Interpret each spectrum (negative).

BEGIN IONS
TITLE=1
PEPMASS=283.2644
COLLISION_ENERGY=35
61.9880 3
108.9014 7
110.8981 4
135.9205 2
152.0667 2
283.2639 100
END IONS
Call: Tentative composition C18H35O2-. Elutes at 1344 s.

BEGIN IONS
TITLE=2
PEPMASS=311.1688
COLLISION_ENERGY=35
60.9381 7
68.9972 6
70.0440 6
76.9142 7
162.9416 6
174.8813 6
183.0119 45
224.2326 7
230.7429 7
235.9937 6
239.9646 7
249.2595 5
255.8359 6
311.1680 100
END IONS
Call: Ion formula C17H27O3S-; adduct and structure open. A better scan would help confirm this. Elutes at 1344 s.

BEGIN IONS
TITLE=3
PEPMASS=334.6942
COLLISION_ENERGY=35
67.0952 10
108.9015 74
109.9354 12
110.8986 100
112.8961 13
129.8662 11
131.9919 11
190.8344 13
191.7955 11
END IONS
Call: Reads as inorganic or metal-containing ion. Elutes at 1344 s.

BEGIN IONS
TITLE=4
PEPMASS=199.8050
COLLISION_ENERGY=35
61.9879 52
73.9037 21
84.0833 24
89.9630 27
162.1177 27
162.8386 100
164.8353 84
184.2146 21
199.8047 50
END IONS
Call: Reads as inorganic or metal-containing ion. Elutes at 1344 s.

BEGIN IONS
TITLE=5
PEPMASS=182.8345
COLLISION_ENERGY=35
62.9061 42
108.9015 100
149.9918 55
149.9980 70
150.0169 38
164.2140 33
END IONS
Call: Reads as inorganic or metal-containing ion. A better scan would help confirm this. Elutes at 1345 s.

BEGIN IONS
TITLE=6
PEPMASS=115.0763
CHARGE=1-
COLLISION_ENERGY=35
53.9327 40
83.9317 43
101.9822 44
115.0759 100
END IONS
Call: Tentative composition C6H11O2-. A better scan would help confirm this. Much of the strong signal is not assigned to this ion. Elutes at 1346 s.

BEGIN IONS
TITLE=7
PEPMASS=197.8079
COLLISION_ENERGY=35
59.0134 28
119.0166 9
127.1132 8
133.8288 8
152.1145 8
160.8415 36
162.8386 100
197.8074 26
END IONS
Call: Reads as inorganic or metal-containing ion. Elutes at 1346 s.

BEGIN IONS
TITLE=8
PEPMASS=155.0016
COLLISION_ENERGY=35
59.0135 100 C2H3O2-
76.9694 2
END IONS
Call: Tentative composition C3H7O5S-. This spectrum alone may not be enough to confirm it. Elutes at 1346 s.
Chance of each structure for C3H8O5S [M-H]-: LLQ, O=S(=O)(O)CC(O)CO 0.45 | 2,2-dihydroxypropane-1-sulfonic acid, CC(O)(O)CS(=O)(=O)O 0.03 | none of these 0.52

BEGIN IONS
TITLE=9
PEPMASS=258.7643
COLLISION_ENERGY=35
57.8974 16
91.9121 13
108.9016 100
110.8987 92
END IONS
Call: Reads as inorganic or metal-containing ion. Elutes at 1346 s.

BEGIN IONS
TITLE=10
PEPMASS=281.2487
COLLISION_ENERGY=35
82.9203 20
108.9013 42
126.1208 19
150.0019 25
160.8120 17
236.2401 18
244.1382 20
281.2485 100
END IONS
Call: Ion formula C18H33O2-; adduct and structure open. Much of the strong signal is not assigned to this ion. Elutes at 1347 s.

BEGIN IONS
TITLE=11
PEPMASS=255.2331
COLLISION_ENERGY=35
59.0135 41 C2H3O2-
147.1400 2
156.9902 2
199.8198 2
219.8450 2
255.2325 100 C16H31O2- precursor
END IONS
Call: [M-H]- of C16H32O2; a weak lead is Palmitic acid, CCCCCCCCCCCCCCCC(=O)O or something close to it. Elutes at 1347 s.
Chance of each structure for C16H32O2 [M-H]-: Palmitic acid, CCCCCCCCCCCCCCCC(=O)O 0.27 | none of these 0.73

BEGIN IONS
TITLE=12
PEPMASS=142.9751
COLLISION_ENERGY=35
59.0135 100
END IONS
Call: Tentative composition C2H4ClO5-. Another ion of the same compound would help confirm this. The spectrum may be mixed. Elutes at 1347 s.

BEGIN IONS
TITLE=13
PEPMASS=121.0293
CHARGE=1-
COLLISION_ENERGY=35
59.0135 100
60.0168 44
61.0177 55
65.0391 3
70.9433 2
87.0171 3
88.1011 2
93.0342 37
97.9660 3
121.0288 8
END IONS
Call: Ion C7H5O2-, likely [M-H]- of C7H6O2; structure open. Elutes at 1347 s.

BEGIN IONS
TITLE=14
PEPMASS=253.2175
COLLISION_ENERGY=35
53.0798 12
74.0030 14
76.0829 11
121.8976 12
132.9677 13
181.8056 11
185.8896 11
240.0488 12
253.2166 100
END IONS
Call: Tentative composition C16H29O2-. Elutes at 1348 s.

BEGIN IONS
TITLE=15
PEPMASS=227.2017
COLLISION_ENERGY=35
59.0135 70 C2H3O2-
62.9051 12
123.8684 13
166.9841 14
192.8964 12
227.2011 100 C14H27O2- precursor
END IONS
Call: Ion C14H27O2-, likely [M-H]- of C14H28O2; structure open. Elutes at 1348 s.
Chance of each structure for C14H28O2 [M-H]-: Dodecyl acetate, CCCCCCCCCCCCOC(C)=O 0.25 | none of these 0.75

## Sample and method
Species: Vibrio cholerae
Mass spectrometer: Thermo Fusion Orbitrap
Study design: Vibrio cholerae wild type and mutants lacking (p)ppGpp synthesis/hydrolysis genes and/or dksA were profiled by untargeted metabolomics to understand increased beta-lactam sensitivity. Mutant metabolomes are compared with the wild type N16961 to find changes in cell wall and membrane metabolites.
Sample metadata: strain: N16961 background; method: hilic neg; material: bacterial cells; factor: mutanat; sample source: Bacterial origin
Dataset: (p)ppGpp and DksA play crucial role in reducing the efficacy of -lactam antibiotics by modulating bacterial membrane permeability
